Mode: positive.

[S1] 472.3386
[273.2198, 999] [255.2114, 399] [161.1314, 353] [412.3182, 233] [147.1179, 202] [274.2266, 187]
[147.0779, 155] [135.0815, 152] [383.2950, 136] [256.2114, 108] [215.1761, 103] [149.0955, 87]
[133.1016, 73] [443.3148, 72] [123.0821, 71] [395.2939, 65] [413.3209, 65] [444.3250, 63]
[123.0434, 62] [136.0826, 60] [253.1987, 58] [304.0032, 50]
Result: The ion is C29H46NO4+. Likely class: Steroids and steroid derivatives. A better scan would help confirm this. Estimated probability 0.92. It comes off at 3.9 min.
Peak formulas, by exact mass: 123.0434 C7H7O2+; 133.1016 C10H13+; 149.0955 C10H13O+; 161.1314 C12H17+; 255.2114 C19H27+; 273.2198 C19H29O+; 383.2950 C26H39O2+ loss of C3H7NO2; 395.2939 C27H39O2+ loss of C2H7NO2; 443.3148 C28H43O4+ loss of CH3N

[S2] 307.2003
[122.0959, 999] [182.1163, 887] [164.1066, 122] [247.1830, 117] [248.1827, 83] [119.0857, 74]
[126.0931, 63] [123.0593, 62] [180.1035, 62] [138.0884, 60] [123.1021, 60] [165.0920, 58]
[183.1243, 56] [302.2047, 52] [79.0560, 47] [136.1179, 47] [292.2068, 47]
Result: Low-mass fragments fit 122.0959 C8H12N+, 119.0857 C9H11+. It comes off at 3.9 min.

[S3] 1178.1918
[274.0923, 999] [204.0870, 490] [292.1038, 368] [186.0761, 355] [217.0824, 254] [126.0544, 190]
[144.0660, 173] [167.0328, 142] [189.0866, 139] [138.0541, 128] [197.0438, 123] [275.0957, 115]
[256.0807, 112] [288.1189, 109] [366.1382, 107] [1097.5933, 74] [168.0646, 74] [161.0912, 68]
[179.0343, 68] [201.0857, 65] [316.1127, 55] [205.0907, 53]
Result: Low-mass fragments fit 161.0912 C6H13N2O3+, 144.0660 C6H10NO3+. It comes off at 3.9 min.

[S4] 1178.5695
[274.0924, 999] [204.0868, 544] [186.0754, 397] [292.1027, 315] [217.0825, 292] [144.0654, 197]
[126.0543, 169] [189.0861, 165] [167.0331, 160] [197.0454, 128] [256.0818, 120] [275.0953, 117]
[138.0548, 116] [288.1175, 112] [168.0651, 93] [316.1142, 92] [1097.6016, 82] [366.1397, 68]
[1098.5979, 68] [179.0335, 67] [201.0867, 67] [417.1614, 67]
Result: Low-mass fragments fit 144.0654 C6H10NO3+, 138.0548 C7H8NO2+. It comes off at 3.9 min.

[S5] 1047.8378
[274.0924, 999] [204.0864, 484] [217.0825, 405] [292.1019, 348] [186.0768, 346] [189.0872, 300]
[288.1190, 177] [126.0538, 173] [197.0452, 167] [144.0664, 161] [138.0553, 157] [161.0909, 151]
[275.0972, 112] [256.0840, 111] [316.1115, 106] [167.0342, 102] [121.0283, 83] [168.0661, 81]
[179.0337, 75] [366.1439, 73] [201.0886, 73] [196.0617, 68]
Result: Low-mass fragments fit 138.0553 C7H8NO2+. It comes off at 3.9 min.

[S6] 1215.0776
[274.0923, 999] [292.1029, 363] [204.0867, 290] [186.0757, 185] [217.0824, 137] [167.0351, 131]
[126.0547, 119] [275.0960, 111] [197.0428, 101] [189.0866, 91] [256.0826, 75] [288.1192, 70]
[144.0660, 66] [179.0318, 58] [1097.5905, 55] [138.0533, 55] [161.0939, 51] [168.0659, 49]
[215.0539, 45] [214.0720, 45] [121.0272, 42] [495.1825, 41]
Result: Low-mass fragments fit 144.0660 C6H10NO3+, 126.0547 C6H8NO2+. It comes off at 3.9 min.

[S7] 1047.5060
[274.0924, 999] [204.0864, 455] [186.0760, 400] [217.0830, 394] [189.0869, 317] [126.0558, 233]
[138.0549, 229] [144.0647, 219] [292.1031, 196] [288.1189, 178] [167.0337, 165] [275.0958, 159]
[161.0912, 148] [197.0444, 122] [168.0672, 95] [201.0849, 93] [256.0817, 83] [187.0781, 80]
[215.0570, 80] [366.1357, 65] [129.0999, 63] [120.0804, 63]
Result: Tentative composition C58H67N10O9+. Estimated probability 0.66. It comes off at 3.9 min.
Peak formulas, by exact mass: 120.0804 C8H10N+; 138.0549 C7H8NO2+; 144.0647 C6H10NO3+; 161.0912 C6H13N2O3+; 167.0337 C8H7O4+; 186.0760 C8H12NO4+; 189.0869 C7H13N2O4+; 197.0444 C9H9O5+; 204.0864 C8H14NO5+; 217.0830 C9H9N6O+
Chance of each structure for C58H66N10O9 [M+H]+: Pasireotide, NCCCCC1NC(=O)C(Cc2c[nH]c3ccccc23)NC(=O)C(c2ccccc2)NC(=O)C2CC(OC(=O)NCCN)CN2C(=O)C(Cc2ccccc2)NC(=O)C(Cc2ccc(OCc3ccccc3)cc2)NC1=O (0.30); none of these (0.70)

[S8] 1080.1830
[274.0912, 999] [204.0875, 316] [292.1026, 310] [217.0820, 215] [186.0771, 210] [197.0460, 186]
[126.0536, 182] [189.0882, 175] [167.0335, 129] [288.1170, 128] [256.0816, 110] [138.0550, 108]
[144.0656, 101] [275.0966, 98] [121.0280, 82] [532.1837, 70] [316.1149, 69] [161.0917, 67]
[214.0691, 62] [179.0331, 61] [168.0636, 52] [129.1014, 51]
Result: Low-mass fragments fit 161.0917 C6H13N2O3+, 144.0656 C6H10NO3+, 138.0550 C7H8NO2+. It comes off at 3.9 min.

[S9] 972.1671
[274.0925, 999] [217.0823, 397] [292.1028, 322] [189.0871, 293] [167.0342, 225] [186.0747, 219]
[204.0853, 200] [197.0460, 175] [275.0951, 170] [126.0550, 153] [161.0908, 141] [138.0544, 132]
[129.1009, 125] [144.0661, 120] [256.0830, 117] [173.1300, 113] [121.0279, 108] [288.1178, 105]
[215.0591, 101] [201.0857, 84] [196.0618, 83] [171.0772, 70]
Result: Low-mass fragments fit 144.0661 C6H10NO3+, 126.0550 C6H8NO2+. It comes off at 4.0 min.

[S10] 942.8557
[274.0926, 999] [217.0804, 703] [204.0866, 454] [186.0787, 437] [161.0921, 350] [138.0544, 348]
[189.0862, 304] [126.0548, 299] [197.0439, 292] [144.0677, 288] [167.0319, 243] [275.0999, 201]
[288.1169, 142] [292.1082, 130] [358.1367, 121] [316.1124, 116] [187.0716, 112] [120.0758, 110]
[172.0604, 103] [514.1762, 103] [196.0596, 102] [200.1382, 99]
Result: Low-mass fragments fit 161.0921 C6H13N2O3+, 126.0548 C6H8NO2+. It comes off at 4.0 min.

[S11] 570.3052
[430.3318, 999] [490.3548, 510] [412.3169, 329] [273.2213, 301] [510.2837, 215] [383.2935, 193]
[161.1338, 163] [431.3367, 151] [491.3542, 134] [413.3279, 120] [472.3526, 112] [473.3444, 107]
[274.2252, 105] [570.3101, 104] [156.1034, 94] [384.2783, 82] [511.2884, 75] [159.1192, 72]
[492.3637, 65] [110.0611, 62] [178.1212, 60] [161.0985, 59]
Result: Likely formula C29H47NO8S ([M+H]+, ion C29H48NO8S+). A better scan would help confirm this. Estimated probability 0.83. It comes off at 4.3 min.
Peak formulas, by exact mass: 159.1192 C9H19S+; 161.0985 C8H17OS+; 273.2213 C19H29O+; 383.2935 C26H39O2+; 413.3279 C27H43NO2+•; 430.3318 C27H44NO3+; 570.3101 C29H48NO8S+ (precursor)

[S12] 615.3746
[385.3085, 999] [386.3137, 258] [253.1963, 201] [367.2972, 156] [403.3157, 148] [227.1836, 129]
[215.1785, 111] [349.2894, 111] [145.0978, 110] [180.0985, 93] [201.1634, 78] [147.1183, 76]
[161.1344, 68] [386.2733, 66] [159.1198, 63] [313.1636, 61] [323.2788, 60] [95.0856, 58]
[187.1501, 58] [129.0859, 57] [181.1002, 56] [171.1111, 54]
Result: Tentative composition C32H55O11+. This spectrum alone may not be enough to confirm it. It comes off at 4.4 min.

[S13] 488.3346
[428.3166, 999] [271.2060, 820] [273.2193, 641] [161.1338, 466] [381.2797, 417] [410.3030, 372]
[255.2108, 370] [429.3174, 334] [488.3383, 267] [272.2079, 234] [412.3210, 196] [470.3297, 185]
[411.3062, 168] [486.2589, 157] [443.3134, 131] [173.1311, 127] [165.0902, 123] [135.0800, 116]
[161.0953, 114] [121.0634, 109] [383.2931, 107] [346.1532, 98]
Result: [M+H]+ of C29H45NO5; a weak lead is CC(=O)OC1CCC2(C)C(CCC3C2CCC2(C)C3CC3OC4(OCC(C)CC4=NO)C(C)C32)C1 or something close to it. Likely class: Steroids and steroid derivatives. Estimated probability 0.51. It comes off at 4.4 min.
Peak formulas, by exact mass: 135.0800 C9H11O+; 161.0953 C11H13O+; 165.0902 C10H13O2+; 255.2108 C19H27+; 271.2060 C19H27O+; 381.2797 C26H37O2+; 383.2931 C26H39O2+; 410.3030 C27H40NO2+ loss of C2H6O3; 412.3210 C27H42NO2+ loss of C2H4O3; 428.3166 C27H42NO3+ loss of C2H4O2; 443.3134 C28H43O4+ loss of CH3NO; 488.3383 C29H46NO5+ (precursor)
Chance of each structure for C29H45NO5 [M+H]+: CC(=O)OC1CCC2(C)C(CCC3C2CCC2(C)C3CC3OC4(OCC(C)CC4=NO)C(C)C32)C1 (0.17); CC(=O)OC1CCC2(C)C(CCC3C2CCC2(C)C3CC3OC4(CC(C)CO4)C(=NO)C(C)C32)C1 (0.04); none of these (0.79)

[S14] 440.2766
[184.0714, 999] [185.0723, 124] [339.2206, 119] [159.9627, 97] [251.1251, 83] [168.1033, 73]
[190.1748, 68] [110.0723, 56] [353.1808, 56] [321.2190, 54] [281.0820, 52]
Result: Tentative composition C20H43NO7P+. It comes off at 5.1 min.

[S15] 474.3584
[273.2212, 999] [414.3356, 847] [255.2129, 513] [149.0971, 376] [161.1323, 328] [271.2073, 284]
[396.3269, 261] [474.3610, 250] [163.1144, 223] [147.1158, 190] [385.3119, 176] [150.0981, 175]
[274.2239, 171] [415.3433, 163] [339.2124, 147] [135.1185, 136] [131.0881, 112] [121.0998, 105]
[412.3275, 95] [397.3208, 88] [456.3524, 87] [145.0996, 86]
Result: Low-mass fragments fit 161.1323 C12H17+. It comes off at 5.2 min.

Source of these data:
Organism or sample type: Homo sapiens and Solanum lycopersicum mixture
MS platform: maXis
Preparation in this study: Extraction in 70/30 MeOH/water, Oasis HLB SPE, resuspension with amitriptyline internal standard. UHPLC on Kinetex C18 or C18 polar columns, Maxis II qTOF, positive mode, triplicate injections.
Run details: extract: 70/30 methanol/water, SPE Oasis HLB; material: mixture of human serum (NIST SRM 1950), human fecal extracts and tomato seedling extract; serum percent: 75
Project: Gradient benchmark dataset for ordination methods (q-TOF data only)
